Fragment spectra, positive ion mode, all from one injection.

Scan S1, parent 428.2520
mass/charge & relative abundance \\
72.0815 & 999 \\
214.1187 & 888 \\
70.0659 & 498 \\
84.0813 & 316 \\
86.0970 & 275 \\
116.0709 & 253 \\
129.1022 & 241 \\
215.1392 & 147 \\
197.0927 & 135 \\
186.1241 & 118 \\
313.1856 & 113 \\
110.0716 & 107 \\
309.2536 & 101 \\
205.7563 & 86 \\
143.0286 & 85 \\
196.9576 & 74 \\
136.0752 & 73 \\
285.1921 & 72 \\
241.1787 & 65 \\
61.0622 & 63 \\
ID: Likely formula C19H33N5O6 ([M+H]+, ion C19H34N5O6+). Class: Carboxylic acids and derivatives. Estimated probability 0.84. Elutes at 132 s.
Annotated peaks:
  309.2536: C18H33N2O2+
  285.1921: C13H25N4O3+
  215.1392: C10H19N2O3+
  214.1187: C9H16N3O3+
  197.0927: C9H13N2O3+
  186.1241: C8H16N3O2+
  136.0752: C8H10NO+
  129.1022: C6H13N2O+
  116.0709: C5H10NO2+
  110.0716: C5H8N3+
  86.0970: C5H12N+
  84.0813: C5H10N+
  72.0815: C4H10N+
  70.0659: C4H8N+

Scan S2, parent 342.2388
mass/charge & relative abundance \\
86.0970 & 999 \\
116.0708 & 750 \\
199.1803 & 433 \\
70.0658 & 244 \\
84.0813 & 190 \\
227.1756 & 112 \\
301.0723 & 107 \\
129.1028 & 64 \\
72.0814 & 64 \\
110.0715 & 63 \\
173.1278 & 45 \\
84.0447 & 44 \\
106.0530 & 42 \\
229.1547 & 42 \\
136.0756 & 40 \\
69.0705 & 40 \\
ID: Tentatively Ile-Ile-Pro, CCC(C)C(N)C(=O)NC(C(=O)N1CCCC1C(=O)O)C(C)CC or a related isomer (C17H31N3O4, [M+H]+). Estimated probability 0.52. Elutes at 140 s.
Structure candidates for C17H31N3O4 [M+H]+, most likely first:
  0.25 Ile-Ile-Pro, CCC(C)C(N)C(=O)NC(C(=O)N1CCCC1C(=O)O)C(C)CC
  0.08 Ile-Leu-Pro, CCC(C)C(N)C(=O)NC(CC(C)C)C(=O)N1CCCC1C(=O)O
  0.05 Leu-Ile-Pro, CCC(C)C(NC(=O)C(N)CC(C)C)C(=O)N1CCCC1C(=O)O
  0.05 Leu-Leu-Pro, CC(C)CC(N)C(=O)NC(CC(C)C)C(=O)N1CCCC1C(=O)O
  0.57 other
Annotated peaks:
  229.1547: C11H21N2O3+
  227.1756: C12H23N2O2+
  199.1803: C11H23N2O+
  173.1278: C8H17N2O2+
  136.0756: C8H10NO+
  129.1028: C6H13N2O+
  116.0708: C5H10NO2+
  110.0715: C5H8N3+
  86.0970: C5H12N+
  84.0813: C5H10N+
  84.0447: C4H6NO+
  72.0814: C4H10N+
  70.0658: C4H8N+
  69.0705: C5H9+

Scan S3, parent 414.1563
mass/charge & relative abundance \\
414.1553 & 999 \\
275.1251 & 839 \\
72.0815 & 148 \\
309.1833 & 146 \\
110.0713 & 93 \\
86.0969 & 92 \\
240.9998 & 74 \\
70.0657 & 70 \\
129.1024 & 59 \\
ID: Small ions: 129.1024 C6H13N2O+, 110.0713 C5H8N3+, 86.0969 C5H12N+, 72.0815 C4H10N+, 70.0657 C4H8N+. No confident formula. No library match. Elutes at 115 s.

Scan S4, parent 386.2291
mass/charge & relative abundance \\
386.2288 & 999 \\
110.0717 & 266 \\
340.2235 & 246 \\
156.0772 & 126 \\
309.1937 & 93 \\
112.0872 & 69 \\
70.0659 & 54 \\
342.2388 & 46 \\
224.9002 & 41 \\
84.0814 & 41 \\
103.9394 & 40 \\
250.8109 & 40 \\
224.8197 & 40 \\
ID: Tentative composition C18H32N3O6+. Estimated probability 0.62. Elutes at 86 s.
Annotated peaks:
  386.2288: C18H32N3O6+ (precursor)
  342.2388: C17H32N3O4+
  340.2235: C17H30N3O4+
  309.1937: C17H27NO4+•
  156.0772: C6H10N3O2+
  112.0872: C5H10N3+
  110.0717: C5H8N3+
  84.0814: C5H10N+
  70.0659: C4H8N+

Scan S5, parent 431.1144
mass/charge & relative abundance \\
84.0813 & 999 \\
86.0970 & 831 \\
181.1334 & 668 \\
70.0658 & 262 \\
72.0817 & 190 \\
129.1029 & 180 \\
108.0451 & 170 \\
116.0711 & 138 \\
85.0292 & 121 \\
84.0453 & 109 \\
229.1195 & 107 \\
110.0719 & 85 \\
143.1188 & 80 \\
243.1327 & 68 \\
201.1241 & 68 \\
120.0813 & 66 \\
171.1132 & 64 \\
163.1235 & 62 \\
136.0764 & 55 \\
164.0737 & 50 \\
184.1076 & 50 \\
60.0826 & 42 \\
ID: Small ions: 171.1132 C8H15N2O2+, 163.1235 C10H15N2+, 143.1188 C7H15N2O+, 136.0764 C8H10NO+, 129.1029 C6H13N2O+, 120.0813 C8H10N+, 116.0711 C5H10NO2+, 108.0451 C6H6NO+, 86.0970 C5H12N+, 85.0292 C4H5O2+, 84.0813 C5H10N+, 84.0453 C4H6NO+, 70.0658 C4H8N+. Often a marker: 86.0970 (leucine or isoleucine immonium), 84.0813 (lysine or pipecolate immonium), 70.0658 (proline immonium); isomers are possible. No confident formula. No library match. Elutes at 141 s.

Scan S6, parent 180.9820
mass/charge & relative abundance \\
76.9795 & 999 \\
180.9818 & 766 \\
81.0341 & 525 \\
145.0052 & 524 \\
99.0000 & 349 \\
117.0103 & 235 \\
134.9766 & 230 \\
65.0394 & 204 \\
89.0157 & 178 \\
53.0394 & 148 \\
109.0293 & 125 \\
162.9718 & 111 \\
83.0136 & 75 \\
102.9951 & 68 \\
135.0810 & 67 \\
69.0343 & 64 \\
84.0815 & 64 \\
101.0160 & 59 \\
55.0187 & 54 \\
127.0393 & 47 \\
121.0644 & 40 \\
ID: Likely formula C6H6Cl2O2 ([M+H]+, ion C6H7Cl2O2+). Estimated probability 0.82. Elutes at 134 s.
Structure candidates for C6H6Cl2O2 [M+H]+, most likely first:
  0.17 1,6-dichlorohex-3-ene-2,5-dione, O=C(C=CC(=O)CCl)CCl
  0.83 other
Annotated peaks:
  180.9818: C6H7Cl2O2+ (precursor)
  162.9718: C6H5Cl2O+
  145.0052: C6H6ClO2+
  134.9766: C5H5Cl2+
  117.0103: C5H6ClO+
  102.9951: C4H4ClO+
  101.0160: C5H6Cl+
  99.0000: C5H4Cl+
  89.0157: C4H6Cl+
  83.0136: C4H3O2+
  81.0341: C5H5O+
  76.9795: C2H2ClO+
  69.0343: C4H5O+
  65.0394: C5H5+
  55.0187: C3H3O+
  53.0394: C4H5+

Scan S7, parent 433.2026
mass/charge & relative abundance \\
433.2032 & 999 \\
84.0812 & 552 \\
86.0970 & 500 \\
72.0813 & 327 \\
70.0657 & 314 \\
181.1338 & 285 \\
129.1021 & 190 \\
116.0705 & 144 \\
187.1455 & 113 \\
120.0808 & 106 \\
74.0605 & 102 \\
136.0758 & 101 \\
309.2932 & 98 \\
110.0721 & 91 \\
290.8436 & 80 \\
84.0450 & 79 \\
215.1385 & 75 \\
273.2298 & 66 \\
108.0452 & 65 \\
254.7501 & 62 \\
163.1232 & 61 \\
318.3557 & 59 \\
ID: Small ions: 163.1232 C10H15N2+, 136.0758 C8H10NO+, 120.0808 C8H10N+, 116.0705 C5H10NO2+, 108.0452 C6H6NO+, 86.0970 C5H12N+, 84.0812 C5H10N+, 84.0450 C4H6NO+, 74.0605 C3H8NO+, 72.0813 C4H10N+, 70.0657 C4H8N+. Often a marker: 136.0758 (tyrosine immonium), 120.0808 (phenylalanine immonium), 86.0970 (leucine or isoleucine immonium); isomers are possible. No confident formula. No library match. Elutes at 139 s.

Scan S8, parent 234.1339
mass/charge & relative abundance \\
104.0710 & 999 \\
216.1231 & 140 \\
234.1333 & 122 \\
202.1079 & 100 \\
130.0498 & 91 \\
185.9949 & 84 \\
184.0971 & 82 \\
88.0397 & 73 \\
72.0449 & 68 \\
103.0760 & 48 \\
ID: [M+H]+ of C10H19NO5; best candidate, uncertain: Methyl pantothenate, COC(=O)CCNC(=O)C(O)C(C)(C)CO. Estimated probability 0.63. Elutes at 90 s.
Structure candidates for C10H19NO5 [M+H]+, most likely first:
  0.63 Methyl pantothenate, COC(=O)CCNC(=O)C(O)C(C)(C)CO
  0.37 other
Annotated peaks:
  234.1333: C10H20NO5+ (precursor)
  216.1231: C10H18NO4+
  202.1079: C9H16NO4+
  184.0971: C9H14NO3+
  130.0498: C5H8NO3+
  104.0710: C4H10NO2+
  103.0760: C5H11O2+
  88.0397: C3H6NO2+
  72.0449: C3H6NO+

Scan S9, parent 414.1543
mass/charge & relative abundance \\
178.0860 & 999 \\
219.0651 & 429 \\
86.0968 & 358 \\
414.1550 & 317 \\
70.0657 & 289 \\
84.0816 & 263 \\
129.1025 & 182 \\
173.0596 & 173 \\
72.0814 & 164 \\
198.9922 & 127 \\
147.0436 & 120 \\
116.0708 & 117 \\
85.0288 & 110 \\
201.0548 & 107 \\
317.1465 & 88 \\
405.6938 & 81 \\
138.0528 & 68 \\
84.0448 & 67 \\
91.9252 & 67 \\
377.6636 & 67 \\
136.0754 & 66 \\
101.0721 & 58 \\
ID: Small ions: 129.1025 C6H13N2O+, 116.0708 C5H10NO2+, 86.0968 C5H12N+, 85.0288 C4H5O2+, 84.0816 C5H10N+, 84.0448 C4H6NO+, 72.0814 C4H10N+, 70.0657 C4H8N+. Often a marker: 86.0968 (leucine or isoleucine immonium), 84.0816 (lysine or pipecolate immonium), 70.0657 (proline immonium); isomers are possible. No confident formula. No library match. Elutes at 138 s.

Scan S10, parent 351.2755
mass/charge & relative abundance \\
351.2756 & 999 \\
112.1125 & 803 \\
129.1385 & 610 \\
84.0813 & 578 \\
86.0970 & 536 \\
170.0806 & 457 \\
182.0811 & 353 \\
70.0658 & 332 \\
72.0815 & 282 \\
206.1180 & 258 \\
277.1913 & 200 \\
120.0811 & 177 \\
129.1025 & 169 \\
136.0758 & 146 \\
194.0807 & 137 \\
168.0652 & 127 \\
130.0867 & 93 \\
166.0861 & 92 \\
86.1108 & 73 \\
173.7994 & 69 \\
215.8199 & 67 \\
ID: Likely formula C19H34N4O2 ([M+H]+, ion C19H35N4O2+). Estimated probability 0.70. Elutes at 142 s.
Structure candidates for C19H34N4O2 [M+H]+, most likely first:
  0.41 NCCCNCCCCNCCCNC(=O)CCc1ccc(O)cc1
  0.09 COc1ccc(CC(=O)NCCCNCCCCNCCCN)cc1
  0.50 other
Annotated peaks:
  351.2756: C19H35N4O2+ (precursor)
  277.1913: C16H25N2O2+
  206.1180: C12H16NO2+
  182.0811: C7H10N4O2+•
  170.0806: C6H10N4O2+•
  168.0652: C6H8N4O2+•
  166.0861: C9H12NO2+
  136.0758: C8H10NO+
  130.0867: C6H12NO2+
  129.1385: C7H17N2+
  129.1025: C6H13N2O+
  120.0811: C8H10N+
  112.1125: C7H14N+
  86.0970: C5H12N+
  84.0813: C5H10N+
  72.0815: C4H10N+
  70.0658: C4H8N+

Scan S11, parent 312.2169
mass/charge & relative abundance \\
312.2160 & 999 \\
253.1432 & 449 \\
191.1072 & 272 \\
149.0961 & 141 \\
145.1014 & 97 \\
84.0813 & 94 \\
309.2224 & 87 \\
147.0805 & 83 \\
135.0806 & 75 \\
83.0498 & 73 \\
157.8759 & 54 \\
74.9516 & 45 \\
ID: Likely formula C17H30NO4 ([M]+, ion C17H30NO4+). Estimated probability 0.77. Elutes at 106 s.
Annotated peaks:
  312.2160: C17H30NO4+ (precursor)
  253.1432: C14H21O4+
  149.0961: C10H13O+
  147.0805: C10H11O+
  145.1014: C11H13+
  135.0806: C9H11O+
  84.0813: C5H10N+
  83.0498: C5H7O+

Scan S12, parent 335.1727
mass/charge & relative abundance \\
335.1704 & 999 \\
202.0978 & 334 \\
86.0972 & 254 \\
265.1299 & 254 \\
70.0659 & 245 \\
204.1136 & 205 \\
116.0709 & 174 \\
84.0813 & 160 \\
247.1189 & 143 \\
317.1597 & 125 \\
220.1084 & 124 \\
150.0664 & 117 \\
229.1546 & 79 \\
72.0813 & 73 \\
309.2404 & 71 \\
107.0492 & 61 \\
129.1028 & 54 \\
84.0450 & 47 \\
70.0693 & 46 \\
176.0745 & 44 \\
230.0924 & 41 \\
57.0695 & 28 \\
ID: Small ions: 129.1028 C6H13N2O+, 116.0709 C5H10NO2+, 107.0492 C7H7O+, 86.0972 C5H12N+, 84.0813 C5H10N+, 84.0450 C4H6NO+, 72.0813 C4H10N+, 70.0659 C4H8N+, 57.0695 C4H9+. Often a marker: 86.0972 (leucine or isoleucine immonium), 84.0813 (lysine or pipecolate immonium), 70.0659 (proline immonium); isomers are possible. No confident formula. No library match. Elutes at 129 s.

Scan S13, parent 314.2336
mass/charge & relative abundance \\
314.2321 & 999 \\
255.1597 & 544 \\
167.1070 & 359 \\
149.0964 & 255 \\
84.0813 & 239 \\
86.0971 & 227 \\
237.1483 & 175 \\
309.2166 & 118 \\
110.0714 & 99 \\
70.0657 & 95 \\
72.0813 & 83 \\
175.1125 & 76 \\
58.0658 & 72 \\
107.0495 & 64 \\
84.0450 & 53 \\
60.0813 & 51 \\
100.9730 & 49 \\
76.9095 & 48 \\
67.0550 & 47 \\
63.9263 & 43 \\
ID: Small ions: 110.0714 C5H8N3+, 107.0495 C7H7O+, 86.0971 C5H12N+, 84.0813 C5H10N+, 84.0450 C4H6NO+, 72.0813 C4H10N+, 70.0657 C4H8N+, 67.0550 C5H7+, 60.0813 C3H10N+, 58.0658 C3H8N+. Often a marker: 110.0714 (histidine immonium), 86.0971 (leucine or isoleucine immonium), 84.0813 (lysine or pipecolate immonium); isomers are possible. Ranked ion formulas (unconfirmed): C17H32NO4+ (76% of fragment height). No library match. Elutes at 121 s.

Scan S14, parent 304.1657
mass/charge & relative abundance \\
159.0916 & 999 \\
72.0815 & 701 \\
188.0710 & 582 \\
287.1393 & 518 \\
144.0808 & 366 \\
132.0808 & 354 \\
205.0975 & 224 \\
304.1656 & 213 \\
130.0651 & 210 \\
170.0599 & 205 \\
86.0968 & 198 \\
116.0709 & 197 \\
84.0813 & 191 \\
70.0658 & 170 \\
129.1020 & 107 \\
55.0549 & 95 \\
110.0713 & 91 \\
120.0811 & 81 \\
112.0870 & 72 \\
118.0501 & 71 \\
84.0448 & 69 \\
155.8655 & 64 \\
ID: [M+H]+ of C16H21N3O3; probably Val-trp, CC(C)C(N)C(=O)NC(Cc1c[nH]c2ccccc12)C(=O)O or a near isomer. Estimated probability 0.75. Elutes at 132 s.
Structure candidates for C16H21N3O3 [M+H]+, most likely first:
  0.75 Val-trp, CC(C)C(N)C(=O)NC(Cc1c[nH]c2ccccc12)C(=O)O
  0.04 tryptophylvaline, CC(C)C(NC(=O)C(N)Cc1c[nH]c2ccccc12)C(=O)O
  0.03 2-(2-aminopentanoylamino)-3-(1H-indol-3-yl)propanoic acid, CCCC(N)C(=O)NC(Cc1c[nH]c2ccccc12)C(=O)O
  0.18 other
Annotated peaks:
  304.1656: C16H22N3O3+ (precursor)
  287.1393: C16H19N2O3+
  205.0975: C11H13N2O2+
  188.0710: C11H10NO2+
  170.0599: C11H8NO+
  159.0916: C10H11N2+
  144.0808: C10H10N+
  132.0808: C9H10N+
  130.0651: C9H8N+
  129.1020: C6H13N2O+
  120.0811: C8H10N+
  118.0501: C4H8NO3+
  116.0709: C5H10NO2+
  112.0870: C5H10N3+
  110.0713: C5H8N3+
  86.0968: C5H12N+
  84.0813: C5H10N+
  84.0448: C4H6NO+
  72.0815: C4H10N+
  70.0658: C4H8N+
  55.0549: C4H7+

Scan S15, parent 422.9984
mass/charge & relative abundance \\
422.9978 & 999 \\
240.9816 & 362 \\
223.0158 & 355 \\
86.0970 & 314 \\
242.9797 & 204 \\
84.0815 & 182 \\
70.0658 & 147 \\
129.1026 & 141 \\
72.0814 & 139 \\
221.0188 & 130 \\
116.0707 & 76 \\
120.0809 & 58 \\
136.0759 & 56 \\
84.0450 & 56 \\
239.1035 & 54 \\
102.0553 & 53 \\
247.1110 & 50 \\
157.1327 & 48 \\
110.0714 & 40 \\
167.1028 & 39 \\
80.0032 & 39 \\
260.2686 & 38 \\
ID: Small ions: 136.0759 C8H10NO+, 129.1026 C6H13N2O+, 120.0809 C8H10N+, 116.0707 C5H10NO2+, 110.0714 C5H8N3+, 102.0553 C4H8NO2+, 86.0970 C5H12N+, 84.0815 C5H10N+, 84.0450 C4H6NO+, 72.0814 C4H10N+, 70.0658 C4H8N+. Often a marker: 136.0759 (tyrosine immonium), 120.0809 (phenylalanine immonium), 86.0970 (leucine or isoleucine immonium); isomers are possible. No confident formula. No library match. Elutes at 133 s.

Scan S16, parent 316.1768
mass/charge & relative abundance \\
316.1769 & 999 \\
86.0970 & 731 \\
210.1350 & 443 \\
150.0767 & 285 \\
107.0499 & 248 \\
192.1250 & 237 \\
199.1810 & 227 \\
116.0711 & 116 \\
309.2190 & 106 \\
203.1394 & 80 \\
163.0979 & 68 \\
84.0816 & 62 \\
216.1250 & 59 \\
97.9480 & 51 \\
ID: Small ions: 116.0711 C5H10NO2+, 107.0499 C7H7O+, 86.0970 C5H12N+, 84.0816 C5H10N+. Often a marker: 86.0970 (leucine or isoleucine immonium); isomers are possible. No confident formula. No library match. Elutes at 89 s.

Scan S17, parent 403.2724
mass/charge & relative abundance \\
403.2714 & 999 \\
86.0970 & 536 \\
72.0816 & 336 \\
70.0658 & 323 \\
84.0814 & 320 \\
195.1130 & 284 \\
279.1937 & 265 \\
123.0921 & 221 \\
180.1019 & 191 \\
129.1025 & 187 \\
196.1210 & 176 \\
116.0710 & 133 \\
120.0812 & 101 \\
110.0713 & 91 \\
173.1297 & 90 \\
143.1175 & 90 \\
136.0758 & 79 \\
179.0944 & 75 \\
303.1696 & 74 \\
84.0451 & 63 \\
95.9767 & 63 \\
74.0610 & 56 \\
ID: Small ions: 136.0758 C8H10NO+, 129.1025 C6H13N2O+, 123.0921 C7H11N2+, 120.0812 C8H10N+, 116.0710 C5H10NO2+, 110.0713 C5H8N3+, 86.0970 C5H12N+, 84.0814 C5H10N+, 84.0451 C4H6NO+, 72.0816 C4H10N+, 70.0658 C4H8N+. Often a marker: 120.0812 (phenylalanine immonium), 110.0713 (histidine immonium), 86.0970 (leucine or isoleucine immonium); isomers are possible. No confident formula. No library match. Elutes at 142 s.

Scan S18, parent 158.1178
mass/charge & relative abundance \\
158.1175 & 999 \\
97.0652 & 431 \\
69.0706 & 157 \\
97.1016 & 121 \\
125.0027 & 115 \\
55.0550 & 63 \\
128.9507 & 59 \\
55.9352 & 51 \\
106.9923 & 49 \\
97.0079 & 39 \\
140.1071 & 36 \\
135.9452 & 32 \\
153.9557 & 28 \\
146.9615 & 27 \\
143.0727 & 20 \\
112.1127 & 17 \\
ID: Ranked ion formulas (unconfirmed): C8H16NO2+ (47% of fragment height). If right, neutral C8H15NO2, [M+H]+. Assuming C8H16NO2+: assigned ions: 140.1071 C8H14NO+, 112.1127 C7H14N+, 97.1016 C7H13+, 97.0652 C6H9O+, 69.0706 C5H9+, 55.0550 C4H7+. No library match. Elutes at 117 s.

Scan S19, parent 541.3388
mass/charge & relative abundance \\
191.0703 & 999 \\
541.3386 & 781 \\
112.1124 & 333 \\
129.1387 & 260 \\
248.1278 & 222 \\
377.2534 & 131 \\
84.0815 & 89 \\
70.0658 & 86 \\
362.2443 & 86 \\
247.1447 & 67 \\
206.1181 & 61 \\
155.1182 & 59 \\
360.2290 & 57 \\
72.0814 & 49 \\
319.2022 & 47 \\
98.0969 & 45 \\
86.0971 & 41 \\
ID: Likely formula C30H44N4O5 ([M+H]+, ion C30H45N4O5+). Estimated probability 0.90. Elutes at 142 s.
Annotated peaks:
  541.3386: C30H45N4O5+ (precursor)
  362.2443: C20H32N3O3+
  360.2290: C20H30N3O3+
  319.2022: C18H27N2O3+
  248.1278: C14H18NO3+
  247.1447: C14H19N2O2+
  206.1181: C12H16NO2+
  191.0703: C11H11O3+
  155.1182: C8H15N2O+
  129.1387: C7H17N2+
  112.1124: C7H14N+
  98.0969: C6H12N+
  86.0971: C5H12N+
  84.0815: C5H10N+
  72.0814: C4H10N+
  70.0658: C4H8N+

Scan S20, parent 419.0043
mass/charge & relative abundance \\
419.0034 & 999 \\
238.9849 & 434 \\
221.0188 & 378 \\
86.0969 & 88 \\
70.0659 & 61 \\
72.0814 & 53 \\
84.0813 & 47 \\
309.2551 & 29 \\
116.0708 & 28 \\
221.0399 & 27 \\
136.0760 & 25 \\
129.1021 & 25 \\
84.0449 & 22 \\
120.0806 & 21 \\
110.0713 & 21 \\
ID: Small ions: 136.0760 C8H10NO+, 116.0708 C5H10NO2+, 86.0969 C5H12N+, 84.0813 C5H10N+, 72.0814 C4H10N+, 70.0659 C4H8N+. Often a marker: 86.0969 (leucine or isoleucine immonium); isomers are possible. No confident formula. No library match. Elutes at 133 s.

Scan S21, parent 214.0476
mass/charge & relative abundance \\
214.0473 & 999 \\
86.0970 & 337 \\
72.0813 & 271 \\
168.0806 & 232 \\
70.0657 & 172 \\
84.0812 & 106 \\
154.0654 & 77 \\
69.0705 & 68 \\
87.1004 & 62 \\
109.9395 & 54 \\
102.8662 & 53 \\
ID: Tentative composition C10H9NNaO3+. This ion alone may not settle the call. Elutes at 134 s.

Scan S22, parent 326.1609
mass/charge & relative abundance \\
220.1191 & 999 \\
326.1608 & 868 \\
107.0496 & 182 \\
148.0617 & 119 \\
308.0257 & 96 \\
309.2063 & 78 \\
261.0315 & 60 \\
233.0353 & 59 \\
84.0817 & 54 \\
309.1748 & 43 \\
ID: Small ions: 107.0496 C7H7O+, 84.0817 C5H10N+. Ranked ion formulas (unconfirmed): C16H24NO6+ (42% of fragment height). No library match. Elutes at 111 s.

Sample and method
Species: Homo sapiens
MS platform: Q Exactive
Time: visit T2
Extract: methanol-water (1:1)
Method: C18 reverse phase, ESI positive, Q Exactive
Treatment: anti-inflammatory diet
Material: feces
Clinical group: rheumatoid arthritis
Project: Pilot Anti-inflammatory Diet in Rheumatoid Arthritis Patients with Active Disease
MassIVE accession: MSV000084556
